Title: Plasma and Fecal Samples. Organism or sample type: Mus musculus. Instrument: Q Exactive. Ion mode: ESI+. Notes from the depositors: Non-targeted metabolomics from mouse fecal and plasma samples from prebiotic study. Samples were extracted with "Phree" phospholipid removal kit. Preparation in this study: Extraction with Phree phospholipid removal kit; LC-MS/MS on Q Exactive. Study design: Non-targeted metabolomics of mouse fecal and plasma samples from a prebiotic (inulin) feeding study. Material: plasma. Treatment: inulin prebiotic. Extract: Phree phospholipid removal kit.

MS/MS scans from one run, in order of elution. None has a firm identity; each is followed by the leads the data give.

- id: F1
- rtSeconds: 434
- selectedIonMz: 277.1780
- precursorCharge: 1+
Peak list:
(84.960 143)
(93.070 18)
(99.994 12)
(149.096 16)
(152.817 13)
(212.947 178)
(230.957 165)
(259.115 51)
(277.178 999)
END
Likely inorganic or metal-containing ion.

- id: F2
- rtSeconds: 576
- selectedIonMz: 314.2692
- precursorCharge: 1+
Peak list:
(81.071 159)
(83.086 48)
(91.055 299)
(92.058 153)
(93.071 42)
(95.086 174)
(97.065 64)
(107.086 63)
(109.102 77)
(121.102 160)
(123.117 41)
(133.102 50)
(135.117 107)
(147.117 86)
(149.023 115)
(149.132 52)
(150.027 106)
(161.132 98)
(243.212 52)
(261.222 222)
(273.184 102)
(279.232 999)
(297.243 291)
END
C18H36NO3+; most likely C18H32O3 as [M+NH4]+. No structure assigned.
Peaks: m/z 81.071 C6H9+ | m/z 83.086 C6H11+ | m/z 91.055 C7H7+ | m/z 93.071 C7H9+ | m/z 95.086 C7H11+ | m/z 97.065 C6H9O+ | m/z 107.086 C8H11+ | m/z 109.102 C8H13+ | m/z 121.102 C9H13+ | m/z 123.117 C9H15+ | m/z 133.102 C10H13+ | m/z 135.117 C10H15+ | m/z 147.117 C11H15+ | m/z 149.132 C11H17+ | m/z 161.132 C12H17+ | m/z 243.212 C18H27+ (H9NO3 lost) | m/z 261.222 C18H29O+ (2 H2O + NH3 lost) | m/z 279.232 C18H31O2+ (H2O + NH3 lost) | m/z 297.243 C18H33O3+ (NH3 lost)

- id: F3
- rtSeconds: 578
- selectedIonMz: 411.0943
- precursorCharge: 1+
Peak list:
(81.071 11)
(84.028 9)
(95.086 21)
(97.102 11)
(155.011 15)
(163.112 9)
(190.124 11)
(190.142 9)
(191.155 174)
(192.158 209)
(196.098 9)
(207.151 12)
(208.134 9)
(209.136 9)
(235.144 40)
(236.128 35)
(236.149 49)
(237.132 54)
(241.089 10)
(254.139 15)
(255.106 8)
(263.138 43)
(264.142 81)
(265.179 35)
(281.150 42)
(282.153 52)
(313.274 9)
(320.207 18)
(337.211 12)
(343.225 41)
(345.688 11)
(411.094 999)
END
Low-mass fragments fit 97.102 C7H13+, 95.086 C7H11+, 81.071 C6H9+.

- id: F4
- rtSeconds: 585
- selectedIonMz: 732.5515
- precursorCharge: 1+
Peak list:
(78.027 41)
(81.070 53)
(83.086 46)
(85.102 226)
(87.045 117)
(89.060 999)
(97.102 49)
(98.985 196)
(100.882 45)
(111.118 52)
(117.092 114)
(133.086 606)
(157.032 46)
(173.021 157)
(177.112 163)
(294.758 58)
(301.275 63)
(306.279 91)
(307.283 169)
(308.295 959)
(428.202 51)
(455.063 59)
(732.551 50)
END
Ion formula probably C36H78NO13+.
Peaks: m/z 81.070 C6H9+ | m/z 83.086 C6H11+ | m/z 85.102 C6H13+ | m/z 87.045 C4H7O2+ | m/z 89.060 C4H9O2+ | m/z 97.102 C7H13+ | m/z 111.118 C8H15+ | m/z 117.092 C6H13O2+ | m/z 133.086 C6H13O3+ | m/z 177.112 C8H17O4+ | m/z 301.275 C18H37O3+ | m/z 308.295 C20H38NO+ | m/z 732.551 precursor

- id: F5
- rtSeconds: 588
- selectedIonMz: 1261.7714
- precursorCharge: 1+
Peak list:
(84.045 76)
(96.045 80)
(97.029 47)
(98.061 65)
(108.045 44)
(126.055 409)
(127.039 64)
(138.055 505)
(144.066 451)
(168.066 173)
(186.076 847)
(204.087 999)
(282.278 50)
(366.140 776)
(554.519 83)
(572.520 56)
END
Low-mass fragments fit 168.066 C8H10NO3+, 144.066 C6H10NO3+, 138.055 C7H8NO2+, 127.039 C6H7O3+, 126.055 C6H8NO2+, 98.061 C5H8NO+, 96.045 C5H6NO+, 84.045 C4H6NO+.

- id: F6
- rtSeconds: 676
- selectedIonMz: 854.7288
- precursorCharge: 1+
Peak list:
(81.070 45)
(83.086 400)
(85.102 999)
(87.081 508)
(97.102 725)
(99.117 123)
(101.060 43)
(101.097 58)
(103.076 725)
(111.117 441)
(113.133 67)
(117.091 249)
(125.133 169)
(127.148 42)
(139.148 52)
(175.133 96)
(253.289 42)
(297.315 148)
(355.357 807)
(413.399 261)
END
Ion formula probably C47H100NO11+.
Peaks: m/z 81.070 C6H9+ | m/z 83.086 C6H11+ | m/z 85.102 C6H13+ | m/z 87.081 C5H11O+ | m/z 97.102 C7H13+ | m/z 99.117 C7H15+ | m/z 101.060 C5H9O2+ | m/z 101.097 C6H13O+ | m/z 103.076 C5H11O2+ | m/z 111.117 C8H15+ | m/z 113.133 C8H17+ | m/z 117.091 C6H13O2+ | m/z 125.133 C9H17+ | m/z 127.148 C9H19+ | m/z 139.148 C10H19+ | m/z 175.133 C9H19O3+ | m/z 297.315 C20H41O+ | m/z 355.357 C23H47O2+ | m/z 413.399 C26H53O3+

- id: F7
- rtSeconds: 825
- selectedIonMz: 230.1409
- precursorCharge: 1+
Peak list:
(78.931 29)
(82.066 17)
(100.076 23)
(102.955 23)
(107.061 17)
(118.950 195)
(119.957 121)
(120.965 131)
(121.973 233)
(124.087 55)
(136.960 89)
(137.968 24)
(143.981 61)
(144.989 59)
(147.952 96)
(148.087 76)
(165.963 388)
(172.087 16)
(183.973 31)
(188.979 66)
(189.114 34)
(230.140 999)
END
Low-mass fragments fit 148.087 C8H10N3+, 124.087 C6H10N3+, 100.076 C5H10NO+.

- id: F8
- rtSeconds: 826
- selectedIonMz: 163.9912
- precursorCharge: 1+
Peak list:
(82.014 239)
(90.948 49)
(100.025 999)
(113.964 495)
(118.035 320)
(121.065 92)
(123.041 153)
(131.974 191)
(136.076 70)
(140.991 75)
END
Probably not a sample metabolite as such: iron adduct ion, FeC5H6N3+.
